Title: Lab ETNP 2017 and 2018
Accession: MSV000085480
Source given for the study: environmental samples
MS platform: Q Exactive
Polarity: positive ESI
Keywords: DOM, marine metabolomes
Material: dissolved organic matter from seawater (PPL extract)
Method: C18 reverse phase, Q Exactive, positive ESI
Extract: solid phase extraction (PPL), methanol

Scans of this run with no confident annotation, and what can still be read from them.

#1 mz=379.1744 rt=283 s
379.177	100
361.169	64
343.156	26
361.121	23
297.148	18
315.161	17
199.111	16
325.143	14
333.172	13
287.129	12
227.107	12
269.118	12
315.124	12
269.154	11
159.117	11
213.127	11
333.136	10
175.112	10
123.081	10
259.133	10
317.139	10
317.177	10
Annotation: C20H27O7+; most likely C20H26O7 as [M+H]+. No structure assigned. Estimated probability 0.89.
Assigned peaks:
- 379.177 = precursor
- 325.143 = C20H21O4+ loss of 3 H2O
- 317.139 = C18H21O5+ loss of C2H6O2
- 297.148 = C19H21O3+ loss of CH6O4
- 287.129 = C17H19O4+ loss of C3H8O3
- 269.154 = C18H21O2+ loss of C2H6O5
- 259.133 = C16H19O3+ loss of C4H8O4
- 227.107 = C15H15O2+ loss of C5H12O5
- 213.127 = C15H17O+ loss of C5H10O6
- 199.111 = C14H15O+ loss of C6H12O6
- 175.112 = C12H15O+
- 159.117 = C12H15+
- 123.081 = C8H11O+

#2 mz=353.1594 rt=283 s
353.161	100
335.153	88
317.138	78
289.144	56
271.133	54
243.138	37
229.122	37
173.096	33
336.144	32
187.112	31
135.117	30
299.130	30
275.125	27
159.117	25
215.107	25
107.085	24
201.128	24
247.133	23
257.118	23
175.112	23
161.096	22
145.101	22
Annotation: C18H25O7+; most likely C18H24O7 as [M+H]+. No structure assigned. Estimated probability 0.92.
Assigned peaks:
- 353.161 = precursor
- 317.138 = C18H21O5+ loss of 2 H2O
- 289.144 = C17H21O4+ loss of CH2O2 + H2O
- 271.133 = C17H19O3+ loss of CH6O4
- 257.118 = C16H17O3+ loss of C2H8O4
- 247.133 = C15H19O3+ loss of C3H6O4
- 243.138 = C16H19O2+ loss of C2H6O5
- 229.122 = C15H17O2+ loss of C3H8O5
- 215.107 = C14H15O2+ loss of C4H10O5
- 201.128 = C14H17O+ loss of C4H8O6
- 187.112 = C13H15O+ loss of C5H10O6
- 175.112 = C12H15O+ loss of C6H10O6
- 173.096 = C12H13O+ loss of C6H12O6
- 161.096 = C11H13O+ loss of C7H12O6
- 159.117 = C12H15+ loss of C6H10O7
- 145.101 = C11H13+
- 135.117 = C10H15+
- 107.085 = C8H11+

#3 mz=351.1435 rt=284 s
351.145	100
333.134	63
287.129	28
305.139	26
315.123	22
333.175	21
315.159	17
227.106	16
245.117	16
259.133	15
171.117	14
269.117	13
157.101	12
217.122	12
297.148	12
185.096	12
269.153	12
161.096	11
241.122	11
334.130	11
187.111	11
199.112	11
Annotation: C18H23O7+; most likely C18H22O7 as [M+H]+. No structure assigned. Estimated probability 0.87.
Assigned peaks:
- 351.145 = precursor
- 315.123 = C18H19O5+ loss of 2 H2O
- 305.139 = C17H21O5+ loss of CH2O2
- 287.129 = C17H19O4+ loss of CH2O2 + H2O
- 269.117 = C17H17O3+ loss of CH6O4
- 259.133 = C16H19O3+ loss of C2H4O4
- 245.117 = C15H17O3+ loss of C3H6O4
- 241.122 = C16H17O2+ loss of C2H6O5
- 227.106 = C15H15O2+ loss of C3H8O5
- 217.122 = C14H17O2+ loss of C4H6O5
- 199.112 = C14H15O+ loss of C4H8O6
- 187.111 = C13H15O+ loss of C5H8O6
- 185.096 = C13H13O+ loss of C5H10O6
- 171.117 = C13H15+ loss of C5H8O7
- 161.096 = C11H13O+ loss of C7H10O6
- 157.101 = C12H13+ loss of C6H10O7

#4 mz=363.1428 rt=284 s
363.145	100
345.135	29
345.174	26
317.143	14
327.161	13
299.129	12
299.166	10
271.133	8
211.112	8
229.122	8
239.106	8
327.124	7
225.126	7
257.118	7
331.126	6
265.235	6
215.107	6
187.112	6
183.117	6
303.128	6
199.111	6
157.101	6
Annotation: C19H23O7+; most likely C19H22O7 as [M+H]+. No structure assigned. Estimated probability 0.87.
Assigned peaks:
- 363.145 = precursor
- 327.124 = C19H19O5+ loss of 2 H2O
- 271.133 = C17H19O3+ loss of C2H4O4
- 257.118 = C16H17O3+ loss of C3H6O4
- 239.106 = C16H15O2+ loss of C3H8O5
- 229.122 = C15H17O2+ loss of C4H6O5
- 225.126 = C16H17O+ loss of C3H6O6
- 215.107 = C14H15O2+ loss of C5H8O5
- 211.112 = C15H15O+ loss of C4H8O6
- 199.111 = C14H15O+ loss of C5H8O6
- 187.112 = C13H15O+ loss of C6H8O6
- 183.117 = C14H15+ loss of C5H8O7
- 157.101 = C12H13+

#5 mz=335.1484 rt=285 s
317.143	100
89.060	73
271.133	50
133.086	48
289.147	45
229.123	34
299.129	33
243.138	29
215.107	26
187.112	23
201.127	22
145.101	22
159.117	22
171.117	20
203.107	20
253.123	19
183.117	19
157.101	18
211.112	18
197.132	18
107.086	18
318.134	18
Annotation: Mass differences fit CH2O2 + H2O to 271.133, C5H8O4 to 203.107, C6H8O6 to 159.117. Small ions: 171.117 C13H15+, 159.117 C12H15+, 157.101 C12H13+, 145.101 C11H13+, 133.086 C6H13O3+, 107.086 C8H11+, 89.060 C4H9O2+. Possible markers: 133.086 (polyethylene glycol unit), 89.060 (polyethylene glycol unit). Formula: undetermined. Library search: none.

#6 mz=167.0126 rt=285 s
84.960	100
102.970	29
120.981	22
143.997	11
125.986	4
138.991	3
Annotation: Likely inorganic or metal-containing ion. Estimated probability 0.80.

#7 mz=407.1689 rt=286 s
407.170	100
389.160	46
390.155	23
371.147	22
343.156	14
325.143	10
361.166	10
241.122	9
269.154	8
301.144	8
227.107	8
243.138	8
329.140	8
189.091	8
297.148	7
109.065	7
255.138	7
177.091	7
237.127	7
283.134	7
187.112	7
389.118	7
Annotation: Best ion formula, uncertain: C21H27O8+. Estimated probability 0.60.
Assigned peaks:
- 407.170 = precursor
- 389.160 = C21H25O7+ loss of H2O
- 325.143 = C20H21O4+ loss of CH6O4
- 301.144 = C18H21O4+ loss of C3H6O4
- 297.148 = C19H21O3+ loss of C2H6O5
- 269.154 = C18H21O2+ loss of C3H6O6
- 255.138 = C17H19O2+ loss of C4H8O6
- 243.138 = C16H19O2+ loss of C5H8O6
- 241.122 = C16H17O2+ loss of C5H10O6
- 237.127 = C17H17O+ loss of C4H10O7
- 227.107 = C15H15O2+ loss of C6H12O6
- 189.091 = C12H13O2+
- 187.112 = C13H15O+
- 177.091 = C11H13O2+
- 109.065 = C7H9O+

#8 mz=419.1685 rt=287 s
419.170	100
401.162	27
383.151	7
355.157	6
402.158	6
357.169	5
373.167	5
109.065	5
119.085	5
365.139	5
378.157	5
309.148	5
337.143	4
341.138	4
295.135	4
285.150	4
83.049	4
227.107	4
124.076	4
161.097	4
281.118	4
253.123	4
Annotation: Best ion formula, uncertain: C22H27O8+. Another ion of the same compound would help confirm this. Estimated probability 0.65.
Assigned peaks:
- 419.170 = precursor
- 365.139 = C22H21O5+ loss of 3 H2O
- 357.169 = C21H25O5+ loss of CH2O3
- 341.138 = C20H21O5+ loss of C2H6O3
- 337.143 = C21H21O4+ loss of CH6O4
- 309.148 = C20H21O3+ loss of C2H6O5
- 281.118 = C18H17O3+ loss of C4H10O5
- 253.123 = C17H17O2+ loss of C5H10O6
- 227.107 = C15H15O2+ loss of C7H12O6
- 161.097 = C11H13O+
- 119.085 = C9H11+
- 109.065 = C7H9O+
- 83.049 = C5H7O+

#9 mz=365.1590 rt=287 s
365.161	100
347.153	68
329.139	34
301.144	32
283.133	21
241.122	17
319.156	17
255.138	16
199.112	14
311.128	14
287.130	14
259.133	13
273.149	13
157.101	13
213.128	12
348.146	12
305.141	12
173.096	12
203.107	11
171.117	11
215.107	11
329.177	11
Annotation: C19H25O7+; most likely C19H24O7 as [M+H]+. No structure assigned. Estimated probability 0.93.
Assigned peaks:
- 365.161 = precursor
- 329.139 = C19H21O5+ loss of 2 H2O
- 311.128 = C19H19O4+ loss of 3 H2O
- 301.144 = C18H21O4+ loss of CH2O2 + H2O
- 283.133 = C18H19O3+ loss of CH6O4
- 273.149 = C17H21O3+ loss of C2H4O4
- 259.133 = C16H19O3+ loss of C3H6O4
- 255.138 = C17H19O2+ loss of C2H6O5
- 241.122 = C16H17O2+ loss of C3H8O5
- 215.107 = C14H15O2+ loss of C5H10O5
- 213.128 = C15H17O+ loss of C4H8O6
- 203.107 = C13H15O2+ loss of C6H10O5
- 199.112 = C14H15O+ loss of C5H10O6
- 173.096 = C12H13O+ loss of C7H12O6
- 171.117 = C13H15+ loss of C6H10O7
- 157.101 = C12H13+

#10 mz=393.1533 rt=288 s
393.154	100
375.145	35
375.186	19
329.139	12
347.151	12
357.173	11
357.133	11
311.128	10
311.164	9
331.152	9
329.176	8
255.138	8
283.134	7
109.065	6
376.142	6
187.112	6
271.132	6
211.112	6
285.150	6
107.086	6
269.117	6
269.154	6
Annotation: Best ion formula, uncertain: C20H25O8+. Estimated probability 0.82.
Assigned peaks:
- 393.154 = precursor
- 375.145 = C20H23O7+ loss of H2O
- 357.133 = C20H21O6+ loss of 2 H2O
- 329.139 = C19H21O5+ loss of CH2O2 + H2O
- 311.128 = C19H19O4+ loss of CH6O4
- 283.134 = C18H19O3+ loss of C2H6O5
- 271.132 = C17H19O3+ loss of C3H6O5
- 269.154 = C18H21O2+ loss of C2H4O6
- 269.117 = C17H17O3+ loss of C3H8O5
- 255.138 = C17H19O2+ loss of C3H6O6
- 211.112 = C15H15O+ loss of C5H10O7
- 187.112 = C13H15O+
- 109.065 = C7H9O+
- 107.086 = C8H11+

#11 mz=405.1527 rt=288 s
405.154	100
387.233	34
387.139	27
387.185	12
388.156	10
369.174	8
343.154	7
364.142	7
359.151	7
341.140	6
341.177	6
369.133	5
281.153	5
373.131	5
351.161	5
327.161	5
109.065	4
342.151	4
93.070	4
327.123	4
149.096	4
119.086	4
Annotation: Best ion formula, uncertain: C21H25O8+. This scan alone may not settle the call.

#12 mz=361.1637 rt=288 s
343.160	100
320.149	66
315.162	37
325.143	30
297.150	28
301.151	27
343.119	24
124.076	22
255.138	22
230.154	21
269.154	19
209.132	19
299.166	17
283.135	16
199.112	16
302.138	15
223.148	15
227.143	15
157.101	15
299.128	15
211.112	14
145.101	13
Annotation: Mass differences fit 2 H2O to 325.143, C6H10O5 to 199.112. Small ions: 157.101 C12H13+, 145.101 C11H13+, 124.076 C7H10NO+. Formula: undetermined. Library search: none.

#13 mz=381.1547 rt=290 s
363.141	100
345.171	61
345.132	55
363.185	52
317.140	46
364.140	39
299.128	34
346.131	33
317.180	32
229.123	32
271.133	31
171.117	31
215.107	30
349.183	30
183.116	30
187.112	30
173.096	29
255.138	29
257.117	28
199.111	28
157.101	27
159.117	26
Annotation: Mass differences fit CH2O2 + H2O to 317.140. Small ions: 171.117 C13H15+, 159.117 C12H15+, 157.101 C12H13+. Formula: undetermined. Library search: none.

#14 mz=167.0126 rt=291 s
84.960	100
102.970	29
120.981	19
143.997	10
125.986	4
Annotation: Likely inorganic or metal-containing ion. Estimated probability 0.80.

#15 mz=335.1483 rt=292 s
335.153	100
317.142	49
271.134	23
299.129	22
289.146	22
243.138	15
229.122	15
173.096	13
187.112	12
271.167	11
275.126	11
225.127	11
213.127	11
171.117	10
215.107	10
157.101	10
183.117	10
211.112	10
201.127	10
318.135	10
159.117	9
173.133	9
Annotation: Mass differences fit CH2O2 + H2O to 271.134, C6H10O5 to 173.096, C6H8O6 to 159.117. Small ions: 173.133 C13H17+, 171.117 C13H15+, 159.117 C12H15+, 157.101 C12H13+. Formula: undetermined. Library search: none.

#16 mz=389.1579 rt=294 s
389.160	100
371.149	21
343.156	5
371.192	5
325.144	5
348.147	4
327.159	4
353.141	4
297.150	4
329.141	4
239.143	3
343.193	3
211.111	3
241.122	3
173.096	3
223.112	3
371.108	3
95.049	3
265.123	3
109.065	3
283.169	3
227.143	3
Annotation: Best ion formula, uncertain: C21H25O7+. The call may need more than this one scan. Estimated probability 0.62.
Assigned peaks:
- 389.160 = precursor
- 371.149 = C21H23O6+ loss of H2O
- 327.159 = C20H23O4+ loss of CH2O3
- 325.144 = C20H21O4+ loss of CH2O2 + H2O
- 283.169 = C19H23O2+ loss of C2H2O5
- 265.123 = C18H17O2+ loss of C3H8O5
- 241.122 = C16H17O2+ loss of C5H8O5
- 239.143 = C17H19O+ loss of C4H6O6
- 227.143 = C16H19O+ loss of C5H6O6
- 223.112 = C16H15O+ loss of C5H10O6
- 211.111 = C15H15O+ loss of C6H10O6
- 173.096 = C12H13O+
- 109.065 = C7H9O+
- 95.049 = C6H7O+

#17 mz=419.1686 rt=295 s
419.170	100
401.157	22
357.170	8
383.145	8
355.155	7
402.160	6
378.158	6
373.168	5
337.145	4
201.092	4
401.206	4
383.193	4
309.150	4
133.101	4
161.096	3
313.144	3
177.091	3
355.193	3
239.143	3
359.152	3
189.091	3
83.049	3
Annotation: Best ion formula, uncertain: C22H27O8+. This scan alone may not settle the call.

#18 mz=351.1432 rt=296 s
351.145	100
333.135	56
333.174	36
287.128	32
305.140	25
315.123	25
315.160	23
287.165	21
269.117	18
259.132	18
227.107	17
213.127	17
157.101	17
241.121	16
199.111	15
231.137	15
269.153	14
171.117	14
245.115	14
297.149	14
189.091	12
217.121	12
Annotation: Composition C18H23O7+; not identified further. Estimated probability 0.95.
Assigned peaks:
- 351.145 = precursor
- 315.123 = C18H19O5+ loss of 2 H2O
- 287.128 = C17H19O4+ loss of CH2O2 + H2O
- 269.117 = C17H17O3+ loss of CH6O4
- 259.132 = C16H19O3+ loss of C2H4O4
- 231.137 = C15H19O2+ loss of C3H4O5
- 227.107 = C15H15O2+ loss of C3H8O5
- 217.121 = C14H17O2+ loss of C4H6O5
- 213.127 = C15H17O+ loss of C3H6O6
- 199.111 = C14H15O+ loss of C4H8O6
- 189.091 = C12H13O2+ loss of C6H10O5
- 171.117 = C13H15+ loss of C5H8O7
- 157.101 = C12H13+ loss of C6H10O7

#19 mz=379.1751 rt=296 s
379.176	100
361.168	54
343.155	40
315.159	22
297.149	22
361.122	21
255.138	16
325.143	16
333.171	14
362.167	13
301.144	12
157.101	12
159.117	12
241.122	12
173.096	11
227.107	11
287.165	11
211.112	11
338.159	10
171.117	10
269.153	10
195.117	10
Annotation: C20H27O7+; most likely C20H26O7 as [M+H]+. No structure assigned. Estimated probability 0.91.
Assigned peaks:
- 379.176 = precursor
- 343.155 = C20H23O5+ loss of 2 H2O
- 325.143 = C20H21O4+ loss of 3 H2O
- 315.159 = C19H23O4+ loss of CH2O2 + H2O
- 301.144 = C18H21O4+ loss of C2H6O3
- 297.149 = C19H21O3+ loss of CH6O4
- 287.165 = C18H23O3+ loss of C2H4O4
- 269.153 = C18H21O2+ loss of C2H6O5
- 255.138 = C17H19O2+ loss of C3H8O5
- 241.122 = C16H17O2+ loss of C4H10O5
- 227.107 = C15H15O2+ loss of C5H12O5
- 211.112 = C15H15O+ loss of C5H12O6
- 195.117 = C15H15+ loss of C5H12O7
- 173.096 = C12H13O+
- 171.117 = C13H15+
- 159.117 = C12H15+
- 157.101 = C12H13+

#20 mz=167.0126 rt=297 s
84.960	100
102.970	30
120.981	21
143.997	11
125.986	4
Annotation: Likely inorganic or metal-containing ion. Estimated probability 0.80.

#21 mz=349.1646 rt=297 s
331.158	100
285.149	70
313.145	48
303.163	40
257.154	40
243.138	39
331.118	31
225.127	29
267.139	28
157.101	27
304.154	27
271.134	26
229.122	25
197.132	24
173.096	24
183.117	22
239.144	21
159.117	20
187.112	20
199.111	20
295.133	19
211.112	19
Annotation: Mass differences fit 2 H2O to 313.145, 3 H2O to 295.133, CH2O2 + H2O to 285.149, C6H10O5 to 187.112. Small ions: 159.117 C12H15+, 157.101 C12H13+. Formula: undetermined. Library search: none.

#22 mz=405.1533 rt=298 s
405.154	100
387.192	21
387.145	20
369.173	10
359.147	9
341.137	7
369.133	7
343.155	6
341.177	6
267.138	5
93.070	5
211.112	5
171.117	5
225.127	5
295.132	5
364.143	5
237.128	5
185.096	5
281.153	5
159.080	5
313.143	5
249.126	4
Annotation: Best ion formula, uncertain: C21H25O8+. This scan alone may not settle the call. Estimated probability 0.79.
Assigned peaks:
- 405.154 = precursor
- 369.133 = C21H21O6+ loss of 2 H2O
- 343.155 = C20H23O5+ loss of CH2O3
- 341.137 = C20H21O5+ loss of CH2O2 + H2O
- 313.143 = C19H21O4+ loss of C2H4O4
- 295.132 = C19H19O3+ loss of C2H6O5
- 281.153 = C19H21O2+ loss of C2H4O6
- 267.138 = C18H19O2+ loss of C3H6O6
- 237.128 = C17H17O+ loss of C4H8O7
- 225.127 = C16H17O+ loss of C5H8O7
- 211.112 = C15H15O+ loss of C6H10O7
- 185.096 = C13H13O+
- 171.117 = C13H15+
- 159.080 = C11H11O+
- 93.070 = C7H9+
